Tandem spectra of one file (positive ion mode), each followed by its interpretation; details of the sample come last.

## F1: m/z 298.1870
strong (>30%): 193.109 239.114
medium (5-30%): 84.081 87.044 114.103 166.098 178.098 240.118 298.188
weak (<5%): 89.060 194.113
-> Mass differences fit C3H9N to 239.114. Assigned ions: 239.114 C10H15N4O3+, 193.109 C9H13N4O+, 178.098 C9H12N3O+, 166.098 C8H12N3O+. Best ion formula, uncertain: C13H24N5O3+. Likely class: Carboxylic acids and derivatives. Elutes at 0.2 min.
Ranked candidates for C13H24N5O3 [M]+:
  26% Diphthamide, C[N+](C)(C)C(CCc1nc(CC(N)C(=O)O)c[nH]1)C(N)=O
  74% none of these

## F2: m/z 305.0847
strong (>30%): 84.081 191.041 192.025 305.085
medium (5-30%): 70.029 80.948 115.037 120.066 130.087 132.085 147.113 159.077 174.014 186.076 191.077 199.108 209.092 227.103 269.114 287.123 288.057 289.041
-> Low-mass fragments fit 159.077 C6H11N2O3+, 130.087 C6H12NO2+, 120.066 C4H10NO3+, 84.081 C5H10N+, 70.029 C3H4NO+. Formula: undetermined. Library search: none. Elutes at 0.3 min.

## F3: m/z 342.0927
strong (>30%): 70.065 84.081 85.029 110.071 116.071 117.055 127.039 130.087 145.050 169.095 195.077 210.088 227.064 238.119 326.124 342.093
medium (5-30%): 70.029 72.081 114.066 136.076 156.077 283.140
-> Likely formula C11H17N3O8 ([M+Na]+, ion C11H17N3NaO8+). This ion alone may not settle the call. Elutes at 0.3 min.

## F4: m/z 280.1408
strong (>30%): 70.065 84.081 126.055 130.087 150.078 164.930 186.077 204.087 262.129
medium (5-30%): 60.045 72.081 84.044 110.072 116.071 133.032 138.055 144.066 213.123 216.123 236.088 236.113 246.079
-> Assigned ions: 204.087 C8H14NO5+, 84.081 C5H10N+, 70.065 C4H8N+. Likely formula C11H21NO7 ([M+H]+, ion C11H22NO7+). Elutes at 0.3 min.

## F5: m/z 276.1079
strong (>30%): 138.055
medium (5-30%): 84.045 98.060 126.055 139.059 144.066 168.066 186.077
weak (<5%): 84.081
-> Mass differences fit C5H8O4 to 144.066. Fragments: 186.077 C8H12NO4+, 168.066 C8H10NO3+, 144.066 C6H10NO3+, 138.055 C7H8NO2+, 126.055 C6H8NO2+, 98.060 C5H8NO+. Likely N-Acetylmuramic Acid, CC(=O)NC1C(O)OC(CO)C(O)C1OC(C)C(=O)O (C11H19NO8, [M+H-H2O]+). Likely class: Organooxygen compounds. Elutes at 0.5 min.
Ranked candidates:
  76% N-Acetylmuramic Acid, CC(=O)NC1C(O)OC(CO)C(O)C1OC(C)C(=O)O as [M+H-H2O]+
  13% CC(O)=NC1C2OCC(O2)C(O)C1OC(C)C(=O)O as [M+H]+
  11% none of these

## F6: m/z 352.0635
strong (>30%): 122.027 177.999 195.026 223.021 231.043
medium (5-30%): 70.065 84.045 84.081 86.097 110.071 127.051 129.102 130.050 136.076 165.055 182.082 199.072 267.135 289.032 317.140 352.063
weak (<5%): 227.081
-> Mass differences fit C5H7NO3 to 223.021. Low-mass fragments fit 136.076 C8H10NO+, 130.050 C5H8NO3+, 84.081 C5H10N+, 84.045 C4H6NO+, 70.065 C4H8N+. Tentative formulas, best first: C11H18N3O6S2+ (score 0.30, explains 94%). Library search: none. Elutes at 0.6 min.

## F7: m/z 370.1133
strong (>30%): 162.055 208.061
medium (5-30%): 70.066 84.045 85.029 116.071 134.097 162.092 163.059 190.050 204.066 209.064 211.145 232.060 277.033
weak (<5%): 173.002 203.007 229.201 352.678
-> Mass differences fit C6H10O5 to 208.061, C6H12O6 to 190.050. Likely formula C16H19NO9 ([M+H]+, ion C16H20NO9+). A better scan would help confirm this. Elutes at 1.6 min.
Ranked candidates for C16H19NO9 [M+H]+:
  13% 7-hydroxy-2-oxindole-3-acetic acid beta-glucoside, O=C(O)CC1C(=O)Nc2c(OC3OC(CO)C(O)C(O)C3O)cccc21
  87% none of these

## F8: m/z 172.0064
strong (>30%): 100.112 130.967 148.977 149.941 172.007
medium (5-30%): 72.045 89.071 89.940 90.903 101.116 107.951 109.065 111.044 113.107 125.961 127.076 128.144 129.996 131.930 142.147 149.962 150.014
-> Mass differences fit C2H2O to 129.996. Formula: undetermined. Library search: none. Elutes at 1.6 min.

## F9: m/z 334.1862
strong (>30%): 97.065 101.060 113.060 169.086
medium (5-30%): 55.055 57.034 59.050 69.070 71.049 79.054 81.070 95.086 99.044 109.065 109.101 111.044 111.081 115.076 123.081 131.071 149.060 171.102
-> Likely formula C15H24O7 ([M+NH4]+, ion C15H28NO7+). This ion alone may not settle the call. Elutes at 3.6 min.

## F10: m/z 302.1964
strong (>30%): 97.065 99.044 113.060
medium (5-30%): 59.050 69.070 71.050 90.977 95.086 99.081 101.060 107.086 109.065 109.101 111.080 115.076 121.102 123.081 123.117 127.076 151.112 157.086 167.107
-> Likely formula C15H24O5 ([M+NH4]+, ion C15H28NO5+). Elutes at 3.9 min.

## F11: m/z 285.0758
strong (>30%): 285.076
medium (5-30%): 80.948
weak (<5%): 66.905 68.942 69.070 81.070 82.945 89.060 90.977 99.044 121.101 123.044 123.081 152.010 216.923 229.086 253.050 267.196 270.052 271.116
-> Mass differences fit CH4O to 253.050. Main product ions: 253.050 C15H9O4+, 229.086 C14H13O3+, 123.044 C7H7O2+, 99.044 C5H7O2+. Best ion formula, uncertain: C16H13O5+. Elutes at 4.5 min.

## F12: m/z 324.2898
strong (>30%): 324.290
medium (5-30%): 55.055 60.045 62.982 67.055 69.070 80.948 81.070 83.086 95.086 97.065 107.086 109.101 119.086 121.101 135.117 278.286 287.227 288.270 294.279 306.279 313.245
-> Mass differences fit H2O to 306.279, CH2O to 294.279. Fragments: 95.086 C7H11+, 81.070 C6H9+. Tentatively 2-amino-1-hydroxyicosa-11,14-dien-3-one, CCCCCC=CCC=CCCCCCCCC(=O)C(N)CO or a related isomer (C20H37NO2, [M+H]+). Elutes at 4.9 min.
Ranked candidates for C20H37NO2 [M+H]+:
  60% 2-amino-1-hydroxyicosa-11,14-dien-3-one, CCCCCC=CCC=CCCCCCCCC(=O)C(N)CO
  5% 1-amino-2-hydroxyicosa-11,14-dien-3-one, CCCCCC=CCC=CCCCCCCCC(=O)C(O)CN
  35% none of these

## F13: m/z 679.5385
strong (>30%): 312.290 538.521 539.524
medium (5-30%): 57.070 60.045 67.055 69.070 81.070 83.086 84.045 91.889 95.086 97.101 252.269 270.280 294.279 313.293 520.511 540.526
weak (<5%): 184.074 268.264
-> Mass differences fit C2H8NO4P to 538.521. Fragments: 538.521 C34H68NO3+, 312.290 C19H38NO2+, 294.279 C19H36NO+, 252.269 C17H34N+, 95.086 C7H11+, 81.070 C6H9+. Likely the lipid PE-Cer 34:0;O3 (C36H75N2O7P, [M+H]+). Elutes at 6.2 min.

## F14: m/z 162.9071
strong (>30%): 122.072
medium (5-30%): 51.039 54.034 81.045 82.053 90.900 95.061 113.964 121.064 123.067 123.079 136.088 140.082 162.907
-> Formula: undetermined. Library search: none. Elutes at 6.7 min.

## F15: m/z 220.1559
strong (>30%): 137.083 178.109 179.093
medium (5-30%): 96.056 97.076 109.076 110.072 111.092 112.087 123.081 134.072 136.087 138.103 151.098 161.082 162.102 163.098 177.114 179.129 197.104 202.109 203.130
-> Mass differences fit C3H6 to 178.109, C3H9N to 161.082. Main product ions: 178.109 C8H12N5+, 137.083 C6H9N4+, 136.087 C7H10N3+. Best ion formula, uncertain: C11H18N5+. Elutes at 7.4 min.

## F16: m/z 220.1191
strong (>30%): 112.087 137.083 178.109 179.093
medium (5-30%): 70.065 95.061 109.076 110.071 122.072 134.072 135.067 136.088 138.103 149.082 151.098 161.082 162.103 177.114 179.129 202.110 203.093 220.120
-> Mass differences fit H2O to 202.110, C2H2O to 178.109, HNCO to 177.114. Assigned ions: 179.093 C8H11N4O+, 178.109 C8H12N5+, 137.083 C6H9N4+. Best ion formula, uncertain: C10H14N5O+. Elutes at 7.5 min.

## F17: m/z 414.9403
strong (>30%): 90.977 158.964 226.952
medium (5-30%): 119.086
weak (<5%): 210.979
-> Likely inorganic or metal-containing ion. Elutes at 8.3 min.

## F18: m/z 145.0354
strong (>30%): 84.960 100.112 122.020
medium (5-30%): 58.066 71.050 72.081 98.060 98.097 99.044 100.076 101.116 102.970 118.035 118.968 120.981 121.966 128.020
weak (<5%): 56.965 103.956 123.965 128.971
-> Low-mass fragments fit 71.050 C4H7O+. Formula: undetermined. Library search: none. Elutes at 9.5 min.

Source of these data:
Organism: Mus musculus
MS platform: Q Exactive
Treatment: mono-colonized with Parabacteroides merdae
Material: feces
Dataset: Mono-Colonized GF Reporter Mice
Tags: Germ-free, Mouse
